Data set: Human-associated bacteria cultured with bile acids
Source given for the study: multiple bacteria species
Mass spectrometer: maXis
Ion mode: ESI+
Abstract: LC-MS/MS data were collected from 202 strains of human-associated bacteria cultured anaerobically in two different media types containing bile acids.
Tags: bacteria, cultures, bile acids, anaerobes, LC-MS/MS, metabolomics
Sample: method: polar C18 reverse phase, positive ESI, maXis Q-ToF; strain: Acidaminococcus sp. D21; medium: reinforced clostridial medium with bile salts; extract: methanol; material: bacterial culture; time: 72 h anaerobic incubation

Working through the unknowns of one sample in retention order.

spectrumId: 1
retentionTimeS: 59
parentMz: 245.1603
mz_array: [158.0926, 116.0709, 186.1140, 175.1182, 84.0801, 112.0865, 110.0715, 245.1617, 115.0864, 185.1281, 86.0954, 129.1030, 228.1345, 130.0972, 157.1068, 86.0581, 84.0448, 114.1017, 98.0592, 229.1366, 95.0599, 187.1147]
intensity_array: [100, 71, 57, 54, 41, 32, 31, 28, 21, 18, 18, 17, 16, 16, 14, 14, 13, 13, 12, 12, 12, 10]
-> [M+H]+ of C10H20N4O3; a weak lead is C4:0 N-Acyl Arginine, CCCC(=O)NC(CCCNC(=N)N)C(=O)O or something close to it. The candidate was generated in silico.
Ranked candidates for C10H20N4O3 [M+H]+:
- C4:0 N-Acyl Arginine, CCCC(=O)NC(CCCNC(=N)N)C(=O)O (in silico): 0.70
- other: 0.30
Assigned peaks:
- 245.1617: C10H21N4O3+ precursor
- 228.1345: C10H18N3O3+
- 185.1281: C9H17N2O2+
- 175.1182: C6H15N4O2+
- 158.0926: C6H12N3O2+
- 130.0972: C5H12N3O+
- 129.1030: C6H13N2O+
- 116.0709: C5H10NO2+
- 115.0864: C5H11N2O+
- 114.1017: C5H12N3+
- 112.0865: C5H10N3+
- 110.0715: C5H8N3+
- 98.0592: C5H8NO+
- 95.0599: C5H7N2+
- 86.0954: C5H12N+
- 84.0801: C5H10N+
- 84.0448: C4H6NO+

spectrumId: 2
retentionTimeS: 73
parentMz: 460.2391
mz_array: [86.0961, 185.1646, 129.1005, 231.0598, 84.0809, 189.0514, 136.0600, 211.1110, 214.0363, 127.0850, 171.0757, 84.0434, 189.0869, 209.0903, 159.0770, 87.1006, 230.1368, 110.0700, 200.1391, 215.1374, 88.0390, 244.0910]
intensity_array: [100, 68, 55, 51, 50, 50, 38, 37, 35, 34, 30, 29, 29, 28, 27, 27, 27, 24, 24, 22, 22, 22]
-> By mass alone: 171.0757 C7H11N2O3+, 88.0390 C3H6NO2+, 86.0961 C5H12N+, 84.0809 C5H10N+. Commonly read as 86.0961 (leucine or isoleucine immonium), 84.0809 (lysine or pipecolate immonium), though other structures fit. No formula scored well. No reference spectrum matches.

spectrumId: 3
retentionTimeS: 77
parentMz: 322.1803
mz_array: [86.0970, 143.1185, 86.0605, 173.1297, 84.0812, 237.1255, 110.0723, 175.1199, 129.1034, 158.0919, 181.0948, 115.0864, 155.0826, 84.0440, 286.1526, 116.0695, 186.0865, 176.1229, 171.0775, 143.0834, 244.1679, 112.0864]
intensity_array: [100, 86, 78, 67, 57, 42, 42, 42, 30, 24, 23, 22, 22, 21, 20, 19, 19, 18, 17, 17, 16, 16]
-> By mass alone: 158.0919 C6H12N3O2+, 143.1185 C7H15N2O+, 115.0864 C5H11N2O+, 112.0864 C5H10N3+, 86.0970 C5H12N+, 86.0605 C4H8NO+, 84.0812 C5H10N+, 84.0440 C4H6NO+. Commonly read as 86.0970 (leucine or isoleucine immonium), 84.0812 (lysine or pipecolate immonium), 84.0440 (glutamate or glutamine fragment), though other structures fit. No formula scored well. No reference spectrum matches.

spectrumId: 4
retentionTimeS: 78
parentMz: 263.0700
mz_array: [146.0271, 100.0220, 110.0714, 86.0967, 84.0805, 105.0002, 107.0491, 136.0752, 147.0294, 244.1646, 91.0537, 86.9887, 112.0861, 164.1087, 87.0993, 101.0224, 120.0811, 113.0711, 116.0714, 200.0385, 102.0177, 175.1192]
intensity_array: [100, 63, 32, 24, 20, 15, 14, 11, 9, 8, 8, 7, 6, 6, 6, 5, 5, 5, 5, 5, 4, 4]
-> By mass alone: 120.0811 C8H10N+, 113.0711 C5H9N2O+, 91.0537 C7H7+, 86.0967 C5H12N+, 84.0805 C5H10N+. Commonly read as 86.0967 (leucine or isoleucine immonium), 84.0805 (lysine or pipecolate immonium), though other structures fit. No formula scored well. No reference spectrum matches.

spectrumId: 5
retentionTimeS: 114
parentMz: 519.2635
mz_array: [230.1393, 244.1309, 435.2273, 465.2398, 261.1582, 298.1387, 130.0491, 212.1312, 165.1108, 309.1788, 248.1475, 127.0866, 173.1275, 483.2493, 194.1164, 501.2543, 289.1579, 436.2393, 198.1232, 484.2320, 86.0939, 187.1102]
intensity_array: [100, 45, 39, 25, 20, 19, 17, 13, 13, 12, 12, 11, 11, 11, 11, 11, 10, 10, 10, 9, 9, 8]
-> Neutral losses: H2O to 501.2543. By mass alone: 130.0491 C5H8NO3+. No formula scored well. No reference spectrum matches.

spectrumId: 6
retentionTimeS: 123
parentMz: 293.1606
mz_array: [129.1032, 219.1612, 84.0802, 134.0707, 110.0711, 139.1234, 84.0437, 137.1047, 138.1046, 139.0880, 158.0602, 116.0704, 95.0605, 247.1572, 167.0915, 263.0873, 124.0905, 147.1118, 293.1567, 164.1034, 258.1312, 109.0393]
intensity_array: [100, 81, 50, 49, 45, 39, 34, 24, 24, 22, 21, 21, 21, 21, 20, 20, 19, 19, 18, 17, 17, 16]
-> Neutral losses: C2H2O3 to 219.1612. Tentative formulas, best first: C14H21N4O3+, score 0.70. Top candidate: [M+H]+ of C14H20N4O3. Under C14H21N4O3+: assigned ions: 219.1612 C12H19N4+, 164.1034 C5H14N3O3+, 158.0602 C10H8NO+, 139.1234 C8H15N2+, 134.0707 C7H8N3+, 129.1032 C6H13N2O+, 116.0704 C5H10NO2+, 110.0711 C5H8N3+, 109.0393 C5H5N2O+, 95.0605 C5H7N2+, 84.0802 C5H10N+, 84.0437 C4H6NO+. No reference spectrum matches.

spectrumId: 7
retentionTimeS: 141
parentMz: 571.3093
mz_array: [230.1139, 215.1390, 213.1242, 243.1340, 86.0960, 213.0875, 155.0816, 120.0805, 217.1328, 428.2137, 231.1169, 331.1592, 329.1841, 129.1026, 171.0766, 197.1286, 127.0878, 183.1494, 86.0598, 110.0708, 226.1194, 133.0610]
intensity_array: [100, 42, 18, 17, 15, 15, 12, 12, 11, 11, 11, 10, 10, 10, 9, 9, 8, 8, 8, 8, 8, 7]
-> Tentative composition C25H43N6O9+.
Ranked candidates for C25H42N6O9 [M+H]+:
- CCC(C)C(NC(=O)C(N)CCC(=O)O)C(=O)NC(C(=O)N1CCCC1C(=O)NC(CC(N)=O)C(=O)O)C(C)C: 0.29
- other: 0.71
Assigned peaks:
- 428.2137: C18H30N5O7+
- 230.1139: C9H16N3O4+
- 226.1194: C10H16N3O3+
- 217.1328: C13H17N2O+
- 215.1390: C10H19N2O3+
- 213.1242: C10H17N2O3+
- 197.1286: C10H17N2O2+
- 183.1494: C10H19N2O+
- 171.0766: C7H11N2O3+
- 155.0816: C7H11N2O2+
- 133.0610: C4H9N2O3+
- 129.1026: C6H13N2O+
- 120.0805: C8H10N+
- 110.0708: C5H8N3+
- 86.0960: C5H12N+
- 86.0598: C4H8NO+

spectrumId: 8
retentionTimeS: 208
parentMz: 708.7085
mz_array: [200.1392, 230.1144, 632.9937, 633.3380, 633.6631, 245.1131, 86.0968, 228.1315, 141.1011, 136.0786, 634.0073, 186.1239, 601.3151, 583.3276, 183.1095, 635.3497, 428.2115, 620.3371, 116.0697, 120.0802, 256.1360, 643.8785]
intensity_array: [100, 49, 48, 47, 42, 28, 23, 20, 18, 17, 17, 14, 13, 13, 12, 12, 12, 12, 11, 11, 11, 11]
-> By mass alone: 120.0802 C8H10N+, 116.0697 C5H10NO2+, 86.0968 C5H12N+. Commonly read as 86.0968 (leucine or isoleucine immonium), though other structures fit. No formula scored well. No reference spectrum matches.

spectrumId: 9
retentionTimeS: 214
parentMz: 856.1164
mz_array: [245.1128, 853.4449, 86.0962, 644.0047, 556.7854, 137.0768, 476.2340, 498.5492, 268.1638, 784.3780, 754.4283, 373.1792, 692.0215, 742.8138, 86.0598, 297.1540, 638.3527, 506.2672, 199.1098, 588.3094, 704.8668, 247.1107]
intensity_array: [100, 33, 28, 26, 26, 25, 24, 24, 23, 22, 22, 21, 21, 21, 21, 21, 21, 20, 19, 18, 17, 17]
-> By mass alone: 86.0962 C5H12N+, 86.0598 C4H8NO+. Commonly read as 86.0962 (leucine or isoleucine immonium), though other structures fit. No formula scored well. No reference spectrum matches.

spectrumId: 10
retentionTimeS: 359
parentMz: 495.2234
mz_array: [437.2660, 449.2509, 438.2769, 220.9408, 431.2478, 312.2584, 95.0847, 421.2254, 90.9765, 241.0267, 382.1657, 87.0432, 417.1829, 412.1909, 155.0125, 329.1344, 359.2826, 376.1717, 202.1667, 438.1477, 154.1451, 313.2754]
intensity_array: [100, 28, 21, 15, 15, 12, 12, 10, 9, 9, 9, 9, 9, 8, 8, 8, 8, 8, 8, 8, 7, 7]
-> By mass alone: 95.0847 C7H11+, 87.0432 C4H7O2+. No formula scored well. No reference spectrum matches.
